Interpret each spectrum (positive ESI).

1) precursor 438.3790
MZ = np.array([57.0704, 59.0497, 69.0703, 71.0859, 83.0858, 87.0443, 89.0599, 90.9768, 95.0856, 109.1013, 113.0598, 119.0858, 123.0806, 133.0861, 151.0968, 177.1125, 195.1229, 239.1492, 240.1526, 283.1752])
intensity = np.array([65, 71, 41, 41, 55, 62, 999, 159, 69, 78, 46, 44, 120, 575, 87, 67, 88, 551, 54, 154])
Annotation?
Ion C23H52NO6+, likely [M+NH4]+ of C23H48O6; structure open. (p = 0.86). RT 306 s.
Structure candidates for C23H48O6 [M+NH4]+, most likely first: 2-[2-[2-[2-(2-tridecoxyethoxy)ethoxy]ethoxy]ethoxy]ethanol, CCCCCCCCCCCCCOCCOCCOCCOCCOCCO: 13%; CCCCCCCCCCCC(C)OCCOCCOCCOCCOCCO (in silico): 8%; CCCCCCCC(CCCCC)OCCOCCOCCOCCOCCO: 3%; not listed: 76%
Assigned peaks: 57.0704 = C4H9+; 59.0497 = C3H7O+; 69.0703 = C5H9+; 71.0859 = C5H11+; 83.0858 = C6H11+; 87.0443 = C4H7O2+; 95.0856 = C7H11+; 109.1013 = C8H13+; 113.0598 = C6H9O2+; 119.0858 = C9H11+; 151.0968 = C6H15O4+; 195.1229 = C8H19O5+; 239.1492 = C10H23O6+

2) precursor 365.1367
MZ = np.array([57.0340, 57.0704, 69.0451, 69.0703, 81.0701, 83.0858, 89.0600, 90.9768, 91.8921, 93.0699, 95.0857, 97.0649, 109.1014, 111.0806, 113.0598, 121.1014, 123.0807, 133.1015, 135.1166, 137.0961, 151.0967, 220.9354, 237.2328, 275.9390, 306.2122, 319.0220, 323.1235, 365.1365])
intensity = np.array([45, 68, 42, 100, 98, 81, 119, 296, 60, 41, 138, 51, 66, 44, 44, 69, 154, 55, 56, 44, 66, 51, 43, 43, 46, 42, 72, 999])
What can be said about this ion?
Tentative composition C20H22NaO5+. Another ion of the same compound would help confirm this. (p = 0.82). RT 307 s.
Assigned peaks: 57.0340 = C3H5O+; 57.0704 = C4H9+; 69.0703 = C5H9+; 81.0701 = C6H9+; 83.0858 = C6H11+; 93.0699 = C7H9+; 95.0857 = C7H11+; 97.0649 = C6H9O+; 109.1014 = C8H13+; 111.0806 = C7H11O+; 113.0598 = C6H9O2+; 121.1014 = C9H13+; 133.1015 = C10H13+; 135.1166 = C10H15+; 137.0961 = C9H13O+; 151.0967 = C6H15O4+; 365.1365 = C20H22NaO5+ (precursor)

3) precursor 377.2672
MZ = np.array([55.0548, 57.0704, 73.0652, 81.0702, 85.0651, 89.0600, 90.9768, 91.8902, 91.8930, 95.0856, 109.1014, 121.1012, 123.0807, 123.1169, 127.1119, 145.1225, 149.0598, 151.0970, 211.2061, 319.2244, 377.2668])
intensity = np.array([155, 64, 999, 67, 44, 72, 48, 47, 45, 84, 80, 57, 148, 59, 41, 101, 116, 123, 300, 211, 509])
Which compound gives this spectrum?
By mass alone: 151.0970 C6H15O4+, 145.1225 C8H17O2+, 123.1169 C9H15+, 121.1012 C9H13+, 109.1014 C8H13+, 95.0856 C7H11+, 89.0600 C4H9O2+, 81.0702 C6H9+, 73.0652 C4H9O+, 57.0704 C4H9+, 55.0548 C4H7+. No formula scored well. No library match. RT 307 s.

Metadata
Mass spectrometer: Q Exactive
Method: C18 positive mode DDA Q Exactive
Run type: blank
Data set: Maternal Infant Mouse Antibiotics
